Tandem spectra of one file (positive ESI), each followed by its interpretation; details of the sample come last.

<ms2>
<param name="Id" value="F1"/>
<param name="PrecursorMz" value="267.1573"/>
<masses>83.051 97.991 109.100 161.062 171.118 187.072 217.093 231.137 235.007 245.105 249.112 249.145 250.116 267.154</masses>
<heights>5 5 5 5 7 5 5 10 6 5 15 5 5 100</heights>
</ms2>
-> Unknown. RT 2.7 min.

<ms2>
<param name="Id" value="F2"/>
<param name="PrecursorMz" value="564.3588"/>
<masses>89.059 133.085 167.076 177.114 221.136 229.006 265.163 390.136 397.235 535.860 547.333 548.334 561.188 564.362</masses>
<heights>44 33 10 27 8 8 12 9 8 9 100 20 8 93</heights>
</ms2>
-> Losses from the precursor: NH3 to 547.333. Low-mass fragments fit 89.059 C4H9O2+. Commonly read as 89.059 (polyethylene glycol unit), though other structures fit. RT 2.7 min.

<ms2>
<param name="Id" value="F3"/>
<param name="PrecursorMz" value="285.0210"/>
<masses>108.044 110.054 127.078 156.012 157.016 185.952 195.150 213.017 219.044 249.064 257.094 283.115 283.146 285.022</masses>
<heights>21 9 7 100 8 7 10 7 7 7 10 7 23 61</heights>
<label>"C6H6NO+" "" "" "C6H6NO2S+" "" "" "" "C7H6ClN4O2+" "" "" "" "" "" "precursor"</label>
</ms2>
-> Likely Sulfachloropyridazine, Nc1ccc(S(=O)(=O)Nc2ccc(Cl)nn2)cc1 (C10H9ClN4O2S, [M+H]+). Class: Benzene and substituted derivatives. RT 2.4 min.
Structure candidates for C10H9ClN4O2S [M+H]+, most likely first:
Sulfachloropyridazine, Nc1ccc(S(=O)(=O)Nc2ccc(Cl)nn2)cc1 0.75
Sulfaclozine, Nc1ccc(S(=O)(=O)Nc2cncc(Cl)n2)cc1 0.15
something else 0.10

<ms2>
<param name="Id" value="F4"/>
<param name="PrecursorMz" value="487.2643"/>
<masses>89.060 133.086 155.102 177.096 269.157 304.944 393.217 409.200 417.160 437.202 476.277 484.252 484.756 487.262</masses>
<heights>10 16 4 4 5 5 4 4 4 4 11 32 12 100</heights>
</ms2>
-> Low-mass fragments fit 133.086 C6H13O3+, 89.060 C4H9O2+. Commonly read as 133.086 (polyethylene glycol unit), 89.060 (polyethylene glycol unit), though other structures fit. RT 3.1 min.

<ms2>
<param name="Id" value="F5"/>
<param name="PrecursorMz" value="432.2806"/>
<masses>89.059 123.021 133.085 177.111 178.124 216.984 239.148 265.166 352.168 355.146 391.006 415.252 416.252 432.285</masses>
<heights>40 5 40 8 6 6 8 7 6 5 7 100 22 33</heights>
<label>"C4H9O2+" "" "C6H13O3+" "C8H17O4+" "" "" "C10H23O6+" "" "" "" "" "C18H39O10+" "" "precursor"</label>
</ms2>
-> Tentatively Nonaethylene glycol, OCCOCCOCCOCCOCCOCCOCCOCCOCCO (C18H38O10, [M+NH4]+). Another ion of the same compound would help confirm this. RT 2.4 min.

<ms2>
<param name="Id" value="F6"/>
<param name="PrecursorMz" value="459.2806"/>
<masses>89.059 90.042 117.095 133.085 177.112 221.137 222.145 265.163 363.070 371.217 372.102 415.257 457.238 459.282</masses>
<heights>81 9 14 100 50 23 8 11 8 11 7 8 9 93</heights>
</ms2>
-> Low-mass fragments fit 89.059 C4H9O2+. Commonly read as 89.059 (polyethylene glycol unit), though other structures fit. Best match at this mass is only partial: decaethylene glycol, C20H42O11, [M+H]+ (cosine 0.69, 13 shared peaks). RT 2.5 min.

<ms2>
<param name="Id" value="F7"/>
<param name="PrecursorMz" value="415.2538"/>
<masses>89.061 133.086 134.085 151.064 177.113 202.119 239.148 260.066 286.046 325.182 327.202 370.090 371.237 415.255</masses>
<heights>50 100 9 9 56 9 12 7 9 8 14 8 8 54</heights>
<label>"" "C6H13O3+" "" "" "" "" "C10H23O6+" "" "" "" "C14H31O8+" "" "" "precursor"</label>
</ms2>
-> Likely Nonaethylene glycol, OCCOCCOCCOCCOCCOCCOCCOCCOCCO (C18H38O10, [M+H]+). Class: Organooxygen compounds. RT 2.4 min.
Structure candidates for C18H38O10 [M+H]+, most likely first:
Nonaethylene glycol, OCCOCCOCCOCCOCCOCCOCCOCCOCCO 0.82
OCCOCCOCCOCC(COCCO)COCCOCCOCCO 0.04
something else 0.14

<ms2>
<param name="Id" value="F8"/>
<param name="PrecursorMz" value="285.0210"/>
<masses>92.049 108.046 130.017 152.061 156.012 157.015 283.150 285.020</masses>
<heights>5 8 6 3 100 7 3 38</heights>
<label>"C6H6N+" "" "C4H5ClN3+" "" "C6H6NO2S+" "" "" "precursor"</label>
</ms2>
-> Likely Sulfachloropyridazine, Nc1ccc(S(=O)(=O)Nc2ccc(Cl)nn2)cc1 (C10H9ClN4O2S, [M+H]+). Class: Benzene and substituted derivatives. RT 2.5 min.
Structure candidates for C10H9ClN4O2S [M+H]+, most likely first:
Sulfachloropyridazine, Nc1ccc(S(=O)(=O)Nc2ccc(Cl)nn2)cc1 0.88
Sulfaclozine, Nc1ccc(S(=O)(=O)Nc2cncc(Cl)n2)cc1 0.04
something else 0.08

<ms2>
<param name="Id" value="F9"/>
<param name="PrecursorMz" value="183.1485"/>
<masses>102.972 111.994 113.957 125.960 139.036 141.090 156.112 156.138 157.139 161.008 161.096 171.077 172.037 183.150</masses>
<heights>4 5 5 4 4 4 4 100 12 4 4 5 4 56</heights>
<label>"" "" "" "" "" "" "" "C9H18NO+" "" "" "" "" "" "precursor"</label>
</ms2>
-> Ion C10H19N2O+, likely [M+H]+ of C10H18N2O; structure open. This scan alone may not settle the call. RT 3.0 min.

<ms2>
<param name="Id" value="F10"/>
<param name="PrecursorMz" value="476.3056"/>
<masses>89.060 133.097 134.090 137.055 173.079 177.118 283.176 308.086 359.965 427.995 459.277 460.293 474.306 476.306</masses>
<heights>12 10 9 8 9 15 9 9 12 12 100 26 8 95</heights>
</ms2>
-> Best ion formula, uncertain: C20H46NO11+. This scan alone may not settle the call. RT 2.5 min.

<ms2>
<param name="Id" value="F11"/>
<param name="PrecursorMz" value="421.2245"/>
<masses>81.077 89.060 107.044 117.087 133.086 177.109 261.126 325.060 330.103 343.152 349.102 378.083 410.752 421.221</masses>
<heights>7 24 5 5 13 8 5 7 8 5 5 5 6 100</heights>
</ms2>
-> Low-mass fragments fit 133.086 C6H13O3+, 89.060 C4H9O2+. Commonly read as 133.086 (polyethylene glycol unit), 89.060 (polyethylene glycol unit), though other structures fit. RT 3.0 min.

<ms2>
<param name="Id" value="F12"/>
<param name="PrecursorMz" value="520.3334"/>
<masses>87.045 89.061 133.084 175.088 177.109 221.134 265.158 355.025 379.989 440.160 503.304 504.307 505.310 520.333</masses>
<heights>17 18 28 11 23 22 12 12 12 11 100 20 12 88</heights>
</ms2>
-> Ion formula C22H50NO12+; adduct and structure open. This scan alone may not settle the call. RT 2.6 min.

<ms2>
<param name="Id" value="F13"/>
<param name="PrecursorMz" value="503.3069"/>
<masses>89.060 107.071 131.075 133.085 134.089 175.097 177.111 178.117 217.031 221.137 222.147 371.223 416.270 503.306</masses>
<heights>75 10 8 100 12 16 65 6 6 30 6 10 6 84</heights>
<label>"C4H9O2+" "C4H11O3+" "" "C6H13O3+" "" "" "C8H17O4+" "" "" "" "" "" "" "precursor"</label>
</ms2>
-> Likely undecaethylene glycol, OCCOCCOCCOCCOCCOCCOCCOCCOCCOCCOCCO (C22H46O12, [M+H]+). This scan alone may not settle the call. RT 2.6 min.
Structure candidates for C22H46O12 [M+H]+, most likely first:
undecaethylene glycol, OCCOCCOCCOCCOCCOCCOCCOCCOCCOCCOCCO 0.78
something else 0.22

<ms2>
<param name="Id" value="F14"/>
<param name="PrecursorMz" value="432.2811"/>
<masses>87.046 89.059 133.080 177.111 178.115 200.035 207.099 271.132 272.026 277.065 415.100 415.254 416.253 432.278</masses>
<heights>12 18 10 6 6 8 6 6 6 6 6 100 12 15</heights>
<label>"" "C4H9O2+" "" "C8H17O4+" "" "" "" "" "" "" "" "C18H39O10+" "" "precursor"</label>
</ms2>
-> Best ion formula, uncertain: C18H42NO10+. Another ion of the same compound would help confirm this. RT 2.4 min.

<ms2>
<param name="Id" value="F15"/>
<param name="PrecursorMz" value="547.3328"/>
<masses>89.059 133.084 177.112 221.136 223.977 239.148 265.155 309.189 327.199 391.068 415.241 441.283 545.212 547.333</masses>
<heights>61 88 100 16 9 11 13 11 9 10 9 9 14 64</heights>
<label>"C4H9O2+" "" "C8H17O4+" "" "" "C10H23O6+" "" "" "" "" "" "" "" "precursor"</label>
</ms2>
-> Likely dodecaethylene glycol, OCCOCCOCCOCCOCCOCCOCCOCCOCCOCCOCCOCCO (C24H50O13, [M+H]+). Class: Organooxygen compounds. RT 2.7 min.
Structure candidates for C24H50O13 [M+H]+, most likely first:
dodecaethylene glycol, OCCOCCOCCOCCOCCOCCOCCOCCOCCOCCOCCOCCO 0.79
OCCOCCOCCOCCOCCOCCCCOCCOCCOCCOCCOCCOO 0.09
something else 0.12

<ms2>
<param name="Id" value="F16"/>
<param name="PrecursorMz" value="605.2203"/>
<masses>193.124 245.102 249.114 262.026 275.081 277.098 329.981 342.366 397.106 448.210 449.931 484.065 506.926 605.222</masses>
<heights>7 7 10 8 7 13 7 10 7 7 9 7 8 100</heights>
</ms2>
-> Best ion formula, uncertain: C28H38NaO13+. This scan alone may not settle the call. RT 2.6 min.

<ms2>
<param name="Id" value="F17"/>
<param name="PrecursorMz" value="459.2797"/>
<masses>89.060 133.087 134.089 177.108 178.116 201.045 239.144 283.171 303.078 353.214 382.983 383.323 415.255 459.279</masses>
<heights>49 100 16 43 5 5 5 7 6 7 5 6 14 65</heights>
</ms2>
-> Ion formula C20H43O11+; adduct and structure open. RT 2.5 min.

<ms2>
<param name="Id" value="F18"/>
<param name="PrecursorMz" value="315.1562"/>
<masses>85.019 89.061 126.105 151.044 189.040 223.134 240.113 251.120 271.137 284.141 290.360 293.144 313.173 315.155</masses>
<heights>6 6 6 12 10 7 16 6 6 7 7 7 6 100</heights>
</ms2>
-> Best ion formula, uncertain: C17H24NaO4+. This scan alone may not settle the call. RT 2.8 min.

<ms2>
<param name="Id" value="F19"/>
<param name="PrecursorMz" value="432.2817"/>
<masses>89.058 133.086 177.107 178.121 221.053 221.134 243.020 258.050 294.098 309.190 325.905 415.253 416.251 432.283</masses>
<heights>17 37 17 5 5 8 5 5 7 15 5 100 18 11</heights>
<label>"" "C6H13O3+" "" "" "" "" "" "" "" "" "" "C18H39O10+" "" "precursor"</label>
</ms2>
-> Best ion formula, uncertain: C18H42NO10+. Another ion of the same compound would help confirm this. RT 2.4 min.

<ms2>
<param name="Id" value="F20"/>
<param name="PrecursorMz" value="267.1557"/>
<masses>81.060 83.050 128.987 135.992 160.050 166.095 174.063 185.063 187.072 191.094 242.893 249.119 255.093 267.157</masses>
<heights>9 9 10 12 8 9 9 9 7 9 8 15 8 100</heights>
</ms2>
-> Best ion formula, uncertain: C13H24NaO4+. This scan alone may not settle the call. RT 2.6 min.

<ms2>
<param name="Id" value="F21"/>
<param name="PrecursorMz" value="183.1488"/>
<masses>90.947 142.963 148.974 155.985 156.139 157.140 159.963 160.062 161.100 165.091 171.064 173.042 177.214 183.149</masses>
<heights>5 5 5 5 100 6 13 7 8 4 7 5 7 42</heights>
<label>"" "" "" "" "C9H18NO+" "" "" "" "" "" "" "" "" "precursor"</label>
</ms2>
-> Ion C10H19N2O+, likely [M+H]+ of C10H18N2O; structure open. This scan alone may not settle the call. RT 3.0 min.

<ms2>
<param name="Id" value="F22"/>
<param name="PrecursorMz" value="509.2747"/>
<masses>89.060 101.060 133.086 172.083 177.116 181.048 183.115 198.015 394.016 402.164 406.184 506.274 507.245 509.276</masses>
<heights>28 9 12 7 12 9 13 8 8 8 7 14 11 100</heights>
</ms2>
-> Low-mass fragments fit 133.086 C6H13O3+, 101.060 C5H9O2+, 89.060 C4H9O2+. Commonly read as 133.086 (polyethylene glycol unit), 89.060 (polyethylene glycol unit), though other structures fit. RT 3.2 min.

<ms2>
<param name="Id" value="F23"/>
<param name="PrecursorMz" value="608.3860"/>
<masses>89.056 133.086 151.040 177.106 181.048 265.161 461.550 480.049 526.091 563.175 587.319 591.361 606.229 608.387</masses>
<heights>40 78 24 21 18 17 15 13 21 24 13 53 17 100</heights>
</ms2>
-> Ion formula C26H58NO14+; adduct and structure open. This scan alone may not settle the call. RT 2.8 min.

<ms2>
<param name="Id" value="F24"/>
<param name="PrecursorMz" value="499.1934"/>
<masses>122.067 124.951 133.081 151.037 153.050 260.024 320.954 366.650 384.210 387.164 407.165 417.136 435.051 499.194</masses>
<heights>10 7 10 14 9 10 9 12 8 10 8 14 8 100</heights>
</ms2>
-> Best ion formula, uncertain: C25H32NaO9+. This scan alone may not settle the call. RT 2.6 min.

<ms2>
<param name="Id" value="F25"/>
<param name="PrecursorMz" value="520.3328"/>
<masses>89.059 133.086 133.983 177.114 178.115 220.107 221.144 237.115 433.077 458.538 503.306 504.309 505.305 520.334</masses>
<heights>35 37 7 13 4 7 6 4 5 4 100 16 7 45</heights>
<label>"C4H9O2+" "C6H13O3+" "" "C11H15NO+•" "" "" "" "" "" "" "C22H47O12+" "" "" "precursor"</label>
</ms2>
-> Likely undecaethylene glycol, OCCOCCOCCOCCOCCOCCOCCOCCOCCOCCOCCO (C22H46O12, [M+NH4]+). Class: Organooxygen compounds. RT 2.6 min.
Structure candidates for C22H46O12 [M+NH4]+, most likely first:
undecaethylene glycol, OCCOCCOCCOCCOCCOCCOCCOCCOCCOCCOCCO 0.80
something else 0.20

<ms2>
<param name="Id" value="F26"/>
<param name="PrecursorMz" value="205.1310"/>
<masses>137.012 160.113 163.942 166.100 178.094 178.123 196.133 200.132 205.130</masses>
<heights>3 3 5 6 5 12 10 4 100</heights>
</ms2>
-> Best ion formula, uncertain: C10H18N2NaO+. This scan alone may not settle the call. RT 3.0 min.

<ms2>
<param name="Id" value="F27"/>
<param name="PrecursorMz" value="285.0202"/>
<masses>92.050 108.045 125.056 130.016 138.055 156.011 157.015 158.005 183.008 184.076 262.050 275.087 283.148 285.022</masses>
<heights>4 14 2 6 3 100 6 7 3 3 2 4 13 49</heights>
<label>"" "C6H6NO+" "" "C4H5ClN3+" "" "C6H6NO2S+" "" "" "" "" "" "" "" "precursor"</label>
</ms2>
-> Tentatively Sulfachloropyridazine, Nc1ccc(S(=O)(=O)Nc2ccc(Cl)nn2)cc1 (C10H9ClN4O2S, [M+H]+). Class: Benzene and substituted derivatives. This scan alone may not settle the call. RT 2.4 min.
Structure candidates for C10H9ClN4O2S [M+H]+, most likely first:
Sulfachloropyridazine, Nc1ccc(S(=O)(=O)Nc2ccc(Cl)nn2)cc1 0.54
Sulfaclozine, Nc1ccc(S(=O)(=O)Nc2cncc(Cl)n2)cc1 0.33
sulfachlorpyrazine, Nc1ccc(S(=O)(=O)Nc2cnc(Cl)cn2)cc1 0.03
something else 0.10

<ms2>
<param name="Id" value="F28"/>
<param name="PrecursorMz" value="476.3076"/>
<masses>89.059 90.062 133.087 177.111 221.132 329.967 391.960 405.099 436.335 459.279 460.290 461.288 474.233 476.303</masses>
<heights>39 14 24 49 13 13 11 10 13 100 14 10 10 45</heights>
<label>"C4H9O2+" "" "C6H13O3+" "C8H17O4+" "C17H17+" "" "" "" "" "C20H43O11+" "" "" "" "precursor"</label>
</ms2>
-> Likely decaethylene glycol, OCCOCCOCCOCCOCCOCCOCCOCCOCCOCCO (C20H42O11, [M+NH4]+). RT 2.5 min.
Structure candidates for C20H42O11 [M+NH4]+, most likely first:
decaethylene glycol, OCCOCCOCCOCCOCCOCCOCCOCCOCCOCCO 0.83
something else 0.17

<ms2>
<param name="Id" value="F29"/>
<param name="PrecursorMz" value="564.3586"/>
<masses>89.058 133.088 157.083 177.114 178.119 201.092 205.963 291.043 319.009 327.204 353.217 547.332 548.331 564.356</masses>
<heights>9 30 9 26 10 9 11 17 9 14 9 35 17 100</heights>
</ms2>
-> Best ion formula, uncertain: C24H54NO13+. RT 2.7 min.
